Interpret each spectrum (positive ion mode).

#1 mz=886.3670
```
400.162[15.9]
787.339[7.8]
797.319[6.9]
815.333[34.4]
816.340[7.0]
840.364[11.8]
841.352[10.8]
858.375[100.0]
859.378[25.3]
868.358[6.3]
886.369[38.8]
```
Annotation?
Neutral losses: CO to 858.375, CH2O2 to 840.364. Formula: undetermined. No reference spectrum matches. RT = 72 s

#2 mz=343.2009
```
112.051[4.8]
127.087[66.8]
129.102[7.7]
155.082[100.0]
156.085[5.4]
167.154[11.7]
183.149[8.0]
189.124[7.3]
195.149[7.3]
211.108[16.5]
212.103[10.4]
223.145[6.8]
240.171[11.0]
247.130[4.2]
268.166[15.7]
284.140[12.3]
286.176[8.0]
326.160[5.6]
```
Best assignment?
Tentative formulas, best first: C20H27N2O3+ (score 0.51, explains 68%). If right, neutral C20H26N2O3, [M+H]+. Under C20H27N2O3+: assigned ions: 223.145 C12H19N2O2+, 211.108 C10H15N2O3+, 195.149 C11H19N2O+, 189.124 C8H17N2O3+, 183.149 C10H19N2O+, 167.154 C10H19N2+, 155.082 C7H11N2O2+, 127.087 C6H11N2O+. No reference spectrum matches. RT = 69 s

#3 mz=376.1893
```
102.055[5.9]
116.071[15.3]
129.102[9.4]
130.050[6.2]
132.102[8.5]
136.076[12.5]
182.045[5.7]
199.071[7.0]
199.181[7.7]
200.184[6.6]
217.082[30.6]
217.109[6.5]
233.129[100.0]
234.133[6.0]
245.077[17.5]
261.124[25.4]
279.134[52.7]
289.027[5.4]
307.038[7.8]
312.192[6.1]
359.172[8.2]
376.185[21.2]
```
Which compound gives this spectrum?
Ion C19H26N3O5+, likely [M+H]+ of C19H25N3O5; structure open. (p = 0.71). RT = 68 s.
Peak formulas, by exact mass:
376.185 = C19H26N3O5+ (precursor)
279.134 = C14H19N2O4+ (C5H7NO lost)
261.124 = C14H17N2O3+
233.129 = C13H17N2O2+
217.082 = C8H13N2O5+
199.071 = C8H11N2O4+
182.045 = C8H8NO4+
136.076 = C8H10NO+
132.102 = C6H14NO2+
130.050 = C5H8NO3+
116.071 = C5H10NO2+
102.055 = C4H8NO2+

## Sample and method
Organism or sample type: Pseudomonas sp. GM102
Mass spectrometer: Q Exactive
Strain: Pseudomonas sp. GM102
Material: culture supernatant
Medium: R2A
Extract: methanol-water (1:1)
Method: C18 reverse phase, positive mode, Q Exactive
Data set: Populus trees 153 microbial isolates
Repository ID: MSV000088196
